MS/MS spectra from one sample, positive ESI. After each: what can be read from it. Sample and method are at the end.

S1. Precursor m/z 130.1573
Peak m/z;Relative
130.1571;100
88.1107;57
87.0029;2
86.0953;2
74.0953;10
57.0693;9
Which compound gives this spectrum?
Neutral losses: C3H6 to 88.1107, C4H8 to 74.0953. Fragments with one fitting formula: 57.0693 C4H9+. Formula: undetermined. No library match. It comes off at 444 s.

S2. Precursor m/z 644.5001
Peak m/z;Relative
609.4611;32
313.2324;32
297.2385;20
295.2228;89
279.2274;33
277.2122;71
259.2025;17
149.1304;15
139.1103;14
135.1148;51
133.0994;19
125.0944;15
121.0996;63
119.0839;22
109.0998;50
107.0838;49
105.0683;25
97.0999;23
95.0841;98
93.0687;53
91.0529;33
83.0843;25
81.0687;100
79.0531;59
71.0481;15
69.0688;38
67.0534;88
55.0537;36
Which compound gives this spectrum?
Neutral losses: H2O + NH3 to 609.4611. Fragments with one fitting formula: 67.0534 C5H7+, 55.0537 C4H7+. Formula: undetermined. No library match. It comes off at 448 s.

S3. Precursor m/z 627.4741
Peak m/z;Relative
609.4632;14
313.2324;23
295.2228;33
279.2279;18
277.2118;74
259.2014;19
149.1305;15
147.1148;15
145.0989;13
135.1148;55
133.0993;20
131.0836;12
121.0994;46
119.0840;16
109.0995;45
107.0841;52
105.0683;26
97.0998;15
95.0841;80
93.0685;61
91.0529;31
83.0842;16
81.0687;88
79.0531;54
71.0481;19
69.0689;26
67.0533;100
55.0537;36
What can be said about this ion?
Neutral losses: H2O to 609.4632. Fragments with one fitting formula: 67.0533 C5H7+, 55.0537 C4H7+. Formula: undetermined. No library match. It comes off at 442 s.

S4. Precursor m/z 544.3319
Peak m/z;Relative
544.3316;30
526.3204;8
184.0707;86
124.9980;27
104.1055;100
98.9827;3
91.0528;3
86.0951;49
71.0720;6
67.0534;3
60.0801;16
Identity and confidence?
Tentative composition C26H50NNaO7P+. The selected precursor is its M+2 isotope peak. It comes off at 432 s.

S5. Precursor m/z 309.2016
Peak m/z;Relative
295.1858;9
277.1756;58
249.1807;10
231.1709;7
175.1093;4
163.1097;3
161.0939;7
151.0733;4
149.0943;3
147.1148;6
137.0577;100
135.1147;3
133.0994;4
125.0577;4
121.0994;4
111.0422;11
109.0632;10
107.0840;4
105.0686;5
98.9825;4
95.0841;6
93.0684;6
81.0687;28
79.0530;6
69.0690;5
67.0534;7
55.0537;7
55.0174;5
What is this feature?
Neutral losses: CH4O to 277.1756. Fragments with one fitting formula: 67.0534 C5H7+, 55.0537 C4H7+. Formula: undetermined. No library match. It comes off at 450 s.

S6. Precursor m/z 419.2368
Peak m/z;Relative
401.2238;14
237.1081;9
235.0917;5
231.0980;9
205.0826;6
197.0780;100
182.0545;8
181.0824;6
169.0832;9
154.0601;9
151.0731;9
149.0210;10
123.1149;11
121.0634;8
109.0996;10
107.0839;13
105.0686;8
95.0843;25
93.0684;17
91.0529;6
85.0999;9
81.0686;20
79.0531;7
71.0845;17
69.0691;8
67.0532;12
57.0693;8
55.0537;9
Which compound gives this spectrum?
Fragments with one fitting formula: 69.0691 C5H9+, 57.0693 C4H9+, 55.0537 C4H7+. Formula: undetermined. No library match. It comes off at 444 s.

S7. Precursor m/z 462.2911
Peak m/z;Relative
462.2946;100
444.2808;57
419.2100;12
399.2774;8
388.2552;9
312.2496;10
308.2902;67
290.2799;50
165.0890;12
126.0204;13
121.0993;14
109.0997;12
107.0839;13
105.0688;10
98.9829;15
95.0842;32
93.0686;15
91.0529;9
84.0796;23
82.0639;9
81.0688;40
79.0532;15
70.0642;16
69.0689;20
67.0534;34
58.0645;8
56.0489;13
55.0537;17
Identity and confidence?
Neutral losses: H2O to 444.2808. Fragments with one fitting formula: 70.0642 C4H8N+, 67.0534 C5H7+, 58.0645 C3H8N+, 56.0489 C3H6N+, 55.0537 C4H7+. Formula: undetermined. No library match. It comes off at 440 s.

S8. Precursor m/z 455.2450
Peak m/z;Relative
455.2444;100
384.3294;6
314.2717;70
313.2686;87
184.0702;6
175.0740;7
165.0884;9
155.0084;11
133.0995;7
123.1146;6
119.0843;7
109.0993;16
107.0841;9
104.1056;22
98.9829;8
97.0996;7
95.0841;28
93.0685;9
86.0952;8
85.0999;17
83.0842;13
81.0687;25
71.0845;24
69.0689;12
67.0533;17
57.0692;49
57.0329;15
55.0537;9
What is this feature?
Fragments with one fitting formula: 67.0533 C5H7+, 57.0692 C4H9+, 57.0329 C3H5O+, 55.0537 C4H7+. Formula: undetermined. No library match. It comes off at 433 s.

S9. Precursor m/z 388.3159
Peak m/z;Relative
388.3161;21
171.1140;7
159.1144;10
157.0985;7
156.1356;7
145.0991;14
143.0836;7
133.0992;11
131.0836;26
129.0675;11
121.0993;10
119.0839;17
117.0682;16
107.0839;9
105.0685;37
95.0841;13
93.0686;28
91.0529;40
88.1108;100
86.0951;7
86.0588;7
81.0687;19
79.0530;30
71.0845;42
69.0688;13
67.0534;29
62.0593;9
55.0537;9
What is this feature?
Fragments with one fitting formula: 67.0534 C5H7+, 62.0593 C2H8NO+, 55.0537 C4H7+. Formula: undetermined. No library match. It comes off at 445 s.

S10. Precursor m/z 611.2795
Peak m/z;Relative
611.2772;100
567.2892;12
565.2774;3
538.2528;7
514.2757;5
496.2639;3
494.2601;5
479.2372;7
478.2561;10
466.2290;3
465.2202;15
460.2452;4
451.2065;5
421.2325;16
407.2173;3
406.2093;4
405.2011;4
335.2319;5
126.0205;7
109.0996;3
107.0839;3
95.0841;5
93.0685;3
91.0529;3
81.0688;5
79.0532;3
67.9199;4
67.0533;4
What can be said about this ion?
Neutral losses: CO2 to 567.2892, C5H8O4 to 479.2372, C6H10O4 to 465.2202. Fragments with one fitting formula: 67.0533 C5H7+. Formula: undetermined. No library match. It comes off at 446 s.

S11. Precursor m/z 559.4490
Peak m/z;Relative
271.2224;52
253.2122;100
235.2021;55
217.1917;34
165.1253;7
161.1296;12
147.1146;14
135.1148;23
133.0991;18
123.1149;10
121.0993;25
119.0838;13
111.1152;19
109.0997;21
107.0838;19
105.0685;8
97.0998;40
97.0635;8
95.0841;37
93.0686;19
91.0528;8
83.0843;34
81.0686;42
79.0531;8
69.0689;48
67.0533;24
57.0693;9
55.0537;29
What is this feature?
Fragments with one fitting formula: 69.0689 C5H9+, 67.0533 C5H7+, 57.0693 C4H9+, 55.0537 C4H7+. Formula: undetermined. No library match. It comes off at 431 s.

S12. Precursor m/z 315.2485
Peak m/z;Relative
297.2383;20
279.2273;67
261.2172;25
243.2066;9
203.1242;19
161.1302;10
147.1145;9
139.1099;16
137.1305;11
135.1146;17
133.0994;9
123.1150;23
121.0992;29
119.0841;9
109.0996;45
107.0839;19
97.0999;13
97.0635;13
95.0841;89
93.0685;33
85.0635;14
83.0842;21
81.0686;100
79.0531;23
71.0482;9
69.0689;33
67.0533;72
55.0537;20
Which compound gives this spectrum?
Neutral losses: H2O to 297.2383, 2 H2O to 279.2273, 3 H2O to 261.2172. Fragments with one fitting formula: 55.0537 C4H7+. Formula: undetermined. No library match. It comes off at 437 s.

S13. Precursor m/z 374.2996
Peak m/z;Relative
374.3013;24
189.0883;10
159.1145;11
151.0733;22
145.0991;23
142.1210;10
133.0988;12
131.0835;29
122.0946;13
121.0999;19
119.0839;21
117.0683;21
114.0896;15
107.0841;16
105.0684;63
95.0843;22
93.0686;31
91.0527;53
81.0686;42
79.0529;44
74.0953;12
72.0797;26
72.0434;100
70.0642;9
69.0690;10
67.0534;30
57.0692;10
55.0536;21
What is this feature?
Fragments with one fitting formula: 69.0690 C5H9+, 67.0534 C5H7+, 57.0692 C4H9+, 55.0536 C4H7+. Formula: undetermined. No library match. It comes off at 443 s.

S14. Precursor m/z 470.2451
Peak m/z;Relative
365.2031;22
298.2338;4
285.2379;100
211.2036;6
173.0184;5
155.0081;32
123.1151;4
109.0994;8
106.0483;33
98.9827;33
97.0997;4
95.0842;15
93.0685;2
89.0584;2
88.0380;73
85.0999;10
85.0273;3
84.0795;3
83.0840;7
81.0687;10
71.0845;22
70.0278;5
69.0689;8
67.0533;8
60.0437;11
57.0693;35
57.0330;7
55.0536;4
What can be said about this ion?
Fragments with one fitting formula: 67.0533 C5H7+, 60.0437 C2H6NO+, 57.0693 C4H9+, 57.0330 C3H5O+. Formula: undetermined. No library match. It comes off at 431 s.

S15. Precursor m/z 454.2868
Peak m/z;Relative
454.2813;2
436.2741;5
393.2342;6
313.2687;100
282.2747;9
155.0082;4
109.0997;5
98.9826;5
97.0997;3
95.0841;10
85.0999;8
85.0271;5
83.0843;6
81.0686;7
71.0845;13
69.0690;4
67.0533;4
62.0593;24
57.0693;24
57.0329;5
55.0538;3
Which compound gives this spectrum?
Neutral losses: C2H8NO4P to 313.2687. Fragments with one fitting formula: 62.0593 C2H8NO+, 57.0693 C4H9+, 57.0329 C3H5O+. Formula: undetermined. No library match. It comes off at 442 s.

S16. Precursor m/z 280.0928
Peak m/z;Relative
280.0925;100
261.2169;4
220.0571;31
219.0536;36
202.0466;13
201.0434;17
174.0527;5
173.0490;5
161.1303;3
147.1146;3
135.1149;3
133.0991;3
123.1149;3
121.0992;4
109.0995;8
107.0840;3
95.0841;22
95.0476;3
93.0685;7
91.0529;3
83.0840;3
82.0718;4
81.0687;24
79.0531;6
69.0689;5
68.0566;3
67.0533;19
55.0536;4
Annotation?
Tentative composition C8H20NNaO6P+. The call may need more than this one scan. It comes off at 442 s.

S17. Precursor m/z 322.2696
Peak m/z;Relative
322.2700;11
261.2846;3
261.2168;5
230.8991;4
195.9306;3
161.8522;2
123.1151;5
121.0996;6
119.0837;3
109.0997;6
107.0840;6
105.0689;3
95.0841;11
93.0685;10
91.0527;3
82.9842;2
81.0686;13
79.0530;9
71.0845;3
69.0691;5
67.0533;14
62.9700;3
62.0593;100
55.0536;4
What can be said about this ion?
Fragments with one fitting formula: 67.0533 C5H7+, 62.0593 C2H8NO+. Formula: undetermined. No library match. It comes off at 451 s.

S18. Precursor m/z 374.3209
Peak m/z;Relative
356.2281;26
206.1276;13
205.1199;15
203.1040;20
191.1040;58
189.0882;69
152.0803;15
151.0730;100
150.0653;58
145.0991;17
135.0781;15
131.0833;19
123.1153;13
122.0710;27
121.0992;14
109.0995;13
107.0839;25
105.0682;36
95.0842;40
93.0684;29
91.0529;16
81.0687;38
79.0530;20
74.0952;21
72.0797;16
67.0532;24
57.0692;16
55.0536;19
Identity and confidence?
Fragments with one fitting formula: 122.0710 C6H8N3+, 57.0692 C4H9+, 55.0536 C4H7+. Formula: undetermined. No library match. It comes off at 436 s.

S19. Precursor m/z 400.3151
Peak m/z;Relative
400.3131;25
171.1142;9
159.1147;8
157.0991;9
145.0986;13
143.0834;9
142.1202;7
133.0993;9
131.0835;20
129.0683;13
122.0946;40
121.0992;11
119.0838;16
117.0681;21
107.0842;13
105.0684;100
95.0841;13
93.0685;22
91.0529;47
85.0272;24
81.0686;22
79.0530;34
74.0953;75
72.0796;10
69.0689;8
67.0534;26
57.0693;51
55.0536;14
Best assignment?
Fragments with one fitting formula: 67.0534 C5H7+, 57.0693 C4H9+, 55.0536 C4H7+. Formula: undetermined. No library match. It comes off at 448 s.

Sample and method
Sample origin: Mus musculus
Mass spectrometer: Q Exactive
Material: feces
Method: Q Exactive
Strain: C57BL/6J
Dataset: Hyperglycemic Gut Antibiotic Resilience
Keywords: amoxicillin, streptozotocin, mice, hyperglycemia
